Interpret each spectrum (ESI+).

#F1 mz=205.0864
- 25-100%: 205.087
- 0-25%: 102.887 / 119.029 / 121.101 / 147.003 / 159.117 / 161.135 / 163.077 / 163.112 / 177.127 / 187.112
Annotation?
Best ion formula, uncertain: C12H13O3+. A better scan would help confirm this. Elutes at 800 s.

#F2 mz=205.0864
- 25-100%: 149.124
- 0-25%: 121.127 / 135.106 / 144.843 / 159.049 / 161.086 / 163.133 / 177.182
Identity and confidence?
The ion is C12H13O3+. A better scan would help confirm this. Some main peaks are unassigned, so the spectrum may be mixed. Elutes at 801 s.

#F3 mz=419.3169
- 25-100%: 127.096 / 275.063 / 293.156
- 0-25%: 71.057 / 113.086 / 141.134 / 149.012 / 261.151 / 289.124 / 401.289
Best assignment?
The ion is C26H43O4+. A better scan would help confirm this. Some main peaks are unassigned, so the spectrum may be mixed. Elutes at 804 s.

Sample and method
Mass spectrometer: LTQ Velos ETD
Run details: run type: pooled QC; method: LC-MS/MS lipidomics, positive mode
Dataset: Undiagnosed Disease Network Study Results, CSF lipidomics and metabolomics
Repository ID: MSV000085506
